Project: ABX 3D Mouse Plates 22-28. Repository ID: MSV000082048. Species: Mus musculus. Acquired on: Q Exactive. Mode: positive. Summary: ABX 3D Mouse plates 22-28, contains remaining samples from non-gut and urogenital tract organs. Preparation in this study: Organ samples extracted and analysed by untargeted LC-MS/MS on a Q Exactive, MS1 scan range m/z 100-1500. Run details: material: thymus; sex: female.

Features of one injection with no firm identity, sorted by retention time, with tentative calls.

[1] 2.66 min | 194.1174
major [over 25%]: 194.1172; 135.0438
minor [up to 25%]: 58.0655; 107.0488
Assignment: Losses from the precursor: C3H9N to 135.0438. Assigned ions: 135.0438 C8H7O2+, 58.0655 C3H8N+. [M]+ of C11H16NO2; best candidate, uncertain: (4-carboxyphenyl)methyl-trimethylazanium, C[N+](C)(C)Cc1ccc(C(=O)O)cc1. Estimated probability 0.58.
Possible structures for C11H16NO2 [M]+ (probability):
58% (4-carboxyphenyl)methyl-trimethylazanium, C[N+](C)(C)Cc1ccc(C(=O)O)cc1
6% (3-carboxyphenyl)methyl-trimethylazanium, C[N+](C)(C)Cc1cccc(C(=O)O)c1
36% not listed

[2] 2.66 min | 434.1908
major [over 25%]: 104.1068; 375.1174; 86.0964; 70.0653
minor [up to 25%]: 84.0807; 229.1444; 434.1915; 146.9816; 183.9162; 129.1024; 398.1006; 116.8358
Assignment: Losses from the precursor: C3H9N to 375.1174. Fragments: 375.1174 C14H25NaO8P+, 104.1068 C5H14NO+, 86.0964 C5H12N+. A weak lead: LPC 9:1;O, C17H34NO8P, [M+Na]+. Estimated probability 0.50.

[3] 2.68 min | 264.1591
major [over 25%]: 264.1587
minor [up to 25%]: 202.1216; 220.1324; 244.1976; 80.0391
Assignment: Likely formula C15H21NO3 ([M+H]+, ion C15H22NO3+). Estimated probability 0.79.
Possible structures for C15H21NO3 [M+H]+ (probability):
8% CC12C3CCC4(OCCO4)C1C=CCCC2C(=O)N3
3% C=C1C=CC(OCCO)=CN1C(=CC(C)C)C(C)=O
89% not listed

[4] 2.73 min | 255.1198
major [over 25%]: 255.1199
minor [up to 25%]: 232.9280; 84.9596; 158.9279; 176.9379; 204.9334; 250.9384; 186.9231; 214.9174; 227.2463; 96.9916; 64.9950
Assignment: Likely inorganic or metal-containing ion. Estimated probability 0.80.

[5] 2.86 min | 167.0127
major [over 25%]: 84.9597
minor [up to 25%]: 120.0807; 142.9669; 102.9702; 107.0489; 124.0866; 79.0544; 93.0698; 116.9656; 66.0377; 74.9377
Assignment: Likely calcium adduct ion: CaC5H7N2O2+. Estimated probability 0.86.

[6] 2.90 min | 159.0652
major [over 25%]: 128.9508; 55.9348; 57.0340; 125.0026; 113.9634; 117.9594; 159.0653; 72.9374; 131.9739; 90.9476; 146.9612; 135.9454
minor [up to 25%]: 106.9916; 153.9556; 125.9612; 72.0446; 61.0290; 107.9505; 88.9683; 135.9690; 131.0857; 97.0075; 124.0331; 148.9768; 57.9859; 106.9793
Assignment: Ion formula probably C7H11O4+. Much of the strong signal is not assigned to this ion.

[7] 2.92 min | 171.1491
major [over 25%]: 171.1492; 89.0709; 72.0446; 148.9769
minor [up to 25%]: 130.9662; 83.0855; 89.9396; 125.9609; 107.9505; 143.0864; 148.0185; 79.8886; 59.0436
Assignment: [M+H]+ of C9H18N2O; best candidate, uncertain: 3-Cyclohexyl-1,1-dimethylurea, CN(C)C(=O)NC1CCCCC1. Estimated probability 0.59.
Possible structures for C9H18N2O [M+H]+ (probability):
59% 3-Cyclohexyl-1,1-dimethylurea, CN(C)C(=O)NC1CCCCC1
41% not listed

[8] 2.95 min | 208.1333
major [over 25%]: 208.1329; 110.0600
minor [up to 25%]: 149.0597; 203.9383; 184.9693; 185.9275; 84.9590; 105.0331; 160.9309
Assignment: Losses from the precursor: C3H9N to 149.0597. Ion formula probably C12H18NO2+. A better scan would help confirm this. Estimated probability 0.72.

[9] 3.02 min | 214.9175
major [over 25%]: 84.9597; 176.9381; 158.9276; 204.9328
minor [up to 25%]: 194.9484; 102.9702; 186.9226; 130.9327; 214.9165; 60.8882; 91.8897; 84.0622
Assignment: Likely inorganic or metal-containing ion. Estimated probability 0.80.

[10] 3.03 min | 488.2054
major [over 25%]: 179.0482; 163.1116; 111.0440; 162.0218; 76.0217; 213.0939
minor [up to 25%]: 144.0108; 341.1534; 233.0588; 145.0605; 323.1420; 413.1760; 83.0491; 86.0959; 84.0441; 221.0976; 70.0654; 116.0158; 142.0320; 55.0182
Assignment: Ion formula probably C21H34N3O8S+. Estimated probability 0.58.

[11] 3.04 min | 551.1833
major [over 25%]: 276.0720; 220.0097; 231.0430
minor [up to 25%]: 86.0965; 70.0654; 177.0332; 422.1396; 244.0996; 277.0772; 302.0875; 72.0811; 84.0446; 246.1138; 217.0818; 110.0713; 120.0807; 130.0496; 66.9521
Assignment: Losses from the precursor: C5H7NO3 to 422.1396. Low-mass fragments fit 86.0965 C5H12N+, 70.0654 C4H8N+. Candidate ion formulas, none certain: C23H32N2NaO12+ (95% of fragment height). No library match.

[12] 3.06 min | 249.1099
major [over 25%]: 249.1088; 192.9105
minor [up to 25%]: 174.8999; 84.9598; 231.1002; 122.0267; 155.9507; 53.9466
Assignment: Losses from the precursor: H2O to 231.1002. Ion formula probably C12H18NaO4+. A better scan would help confirm this.

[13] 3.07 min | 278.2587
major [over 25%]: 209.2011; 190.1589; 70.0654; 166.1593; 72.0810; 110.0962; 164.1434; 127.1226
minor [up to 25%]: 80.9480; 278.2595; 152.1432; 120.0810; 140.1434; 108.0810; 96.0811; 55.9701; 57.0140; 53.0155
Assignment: Likely formula C17H31N3 ([M+H]+, ion C17H32N3+). Estimated probability 0.75.

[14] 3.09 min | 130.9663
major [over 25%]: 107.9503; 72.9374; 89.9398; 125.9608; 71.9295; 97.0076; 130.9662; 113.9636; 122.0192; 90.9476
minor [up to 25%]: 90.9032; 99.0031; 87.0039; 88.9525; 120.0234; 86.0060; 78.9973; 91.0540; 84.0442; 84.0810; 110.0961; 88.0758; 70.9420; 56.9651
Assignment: Likely iron adduct ion: FeC2H5NO2+. Estimated probability 0.97.

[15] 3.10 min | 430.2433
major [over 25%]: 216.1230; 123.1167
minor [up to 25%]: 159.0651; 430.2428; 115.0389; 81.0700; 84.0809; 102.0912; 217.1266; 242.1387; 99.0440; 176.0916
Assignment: Likely COC(=O)CCC(=O)OCCN1C(C)(C)CC(OC(=O)CCC(=O)OC)CC1(C)C (C21H35NO8, [M+H]+). Class: Carboxylic acids and derivatives. Estimated probability 0.78.
Possible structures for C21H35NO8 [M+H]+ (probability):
78% COC(=O)CCC(=O)OCCN1C(C)(C)CC(OC(=O)CCC(=O)OC)CC1(C)C
22% not listed

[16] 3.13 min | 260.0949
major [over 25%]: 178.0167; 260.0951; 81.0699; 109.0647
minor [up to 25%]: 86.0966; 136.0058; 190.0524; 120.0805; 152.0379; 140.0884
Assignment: Low-mass fragments fit 120.0805 C8H10N+, 109.0647 C7H9O+, 86.0966 C5H12N+, 81.0699 C6H9+. Candidate ion formulas, none certain: C11H18NO4S+ (94% of fragment height); C14H15ClN3+ (64% of fragment height). The first would be C11H17NO4S as [M+H]+. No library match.
